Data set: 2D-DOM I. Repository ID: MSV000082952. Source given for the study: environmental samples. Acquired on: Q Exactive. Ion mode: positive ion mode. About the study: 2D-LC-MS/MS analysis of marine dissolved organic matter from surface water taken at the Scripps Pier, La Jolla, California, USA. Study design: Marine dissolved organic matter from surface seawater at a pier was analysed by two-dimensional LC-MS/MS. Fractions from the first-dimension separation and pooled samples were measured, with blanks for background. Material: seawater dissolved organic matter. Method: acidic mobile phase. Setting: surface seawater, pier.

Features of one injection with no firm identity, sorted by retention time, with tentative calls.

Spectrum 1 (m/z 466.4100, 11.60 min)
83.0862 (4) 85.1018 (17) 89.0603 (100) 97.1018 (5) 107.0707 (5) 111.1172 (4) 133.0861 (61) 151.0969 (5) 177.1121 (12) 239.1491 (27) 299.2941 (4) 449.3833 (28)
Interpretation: Precursor loses NH3 to 449.3833. [M+NH4]+ of C25H52O6; a weak lead is CCCCCCCCCCCCCCCOCCOCCOCCOCCOCCO or something close to it. Confidence 0.53.
Possible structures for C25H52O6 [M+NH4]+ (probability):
  53% CCCCCCCCCCCCCCCOCCOCCOCCOCCOCCO
  47% something else

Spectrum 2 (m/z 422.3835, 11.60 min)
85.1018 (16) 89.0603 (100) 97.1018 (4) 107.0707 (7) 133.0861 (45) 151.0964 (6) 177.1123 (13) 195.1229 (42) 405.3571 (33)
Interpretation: Precursor loses NH3 to 405.3571. [M+NH4]+ of C23H48O5; a weak lead is 2-[2-[2-(2-pentadecoxyethoxy)ethoxy]ethoxy]ethanol, CCCCCCCCCCCCCCCOCCOCCOCCOCCO or something close to it. Confidence 0.52.
Possible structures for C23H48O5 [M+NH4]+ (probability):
  52% 2-[2-[2-(2-pentadecoxyethoxy)ethoxy]ethoxy]ethanol, CCCCCCCCCCCCCCCOCCOCCOCCOCCO
  48% something else

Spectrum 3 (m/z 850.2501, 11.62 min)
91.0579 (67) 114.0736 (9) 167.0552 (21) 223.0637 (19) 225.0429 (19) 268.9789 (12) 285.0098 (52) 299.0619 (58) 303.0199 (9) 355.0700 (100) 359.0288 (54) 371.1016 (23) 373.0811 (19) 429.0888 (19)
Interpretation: Reads as siloxane background ion. Confidence 0.95.

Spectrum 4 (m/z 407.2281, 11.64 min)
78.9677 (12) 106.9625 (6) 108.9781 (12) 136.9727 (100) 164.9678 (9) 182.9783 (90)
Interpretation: C20H39O4S2+; most likely C20H38O4S2 as [M+H]+. No structure assigned. Confidence 0.88.
Possible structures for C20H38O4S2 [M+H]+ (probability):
  40% CCCCC(CC)COC(=O)CSSCC(=O)OCC(CC)CCCC
  6% CC(C)CCCCCOC(=O)CSSCC(=O)OCCCCCC(C)C
  4% octyl 2-[(2-octoxy-2-oxoethyl)disulfanyl]acetate, CCCCCCCCOC(=O)CSSCC(=O)OCCCCCCCC
  50% something else

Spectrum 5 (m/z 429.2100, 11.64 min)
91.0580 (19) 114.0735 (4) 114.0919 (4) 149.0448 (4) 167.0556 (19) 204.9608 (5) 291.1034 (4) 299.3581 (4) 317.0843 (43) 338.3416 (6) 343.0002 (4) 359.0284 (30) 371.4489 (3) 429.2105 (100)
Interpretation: Reads as siloxane background ion. Confidence 0.95.

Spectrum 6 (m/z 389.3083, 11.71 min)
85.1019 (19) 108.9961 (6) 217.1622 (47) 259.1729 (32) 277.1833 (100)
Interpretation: Fragments with one fitting formula: 85.1019 C6H13+. Tentative formulas, best first: C22H45O3S+, score 0.55. If right, neutral C22H44O3S, [M+H]+. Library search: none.

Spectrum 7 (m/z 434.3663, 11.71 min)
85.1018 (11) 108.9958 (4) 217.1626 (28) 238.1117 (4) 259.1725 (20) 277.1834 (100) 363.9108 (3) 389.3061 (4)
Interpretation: Best ion formula, uncertain: C24H52NO3S+. Confidence 0.64.
Possible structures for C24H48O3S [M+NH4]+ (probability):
  11% CCCCCCCCCCCCS(=O)CC(=O)OCCCCCCCCCC (in silico)
  89% something else

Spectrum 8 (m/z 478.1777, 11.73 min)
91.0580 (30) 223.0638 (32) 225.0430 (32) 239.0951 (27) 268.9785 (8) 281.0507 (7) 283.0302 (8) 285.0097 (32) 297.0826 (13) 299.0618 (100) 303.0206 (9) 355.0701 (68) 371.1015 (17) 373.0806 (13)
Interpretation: Reads as siloxane background ion. Confidence 0.95.
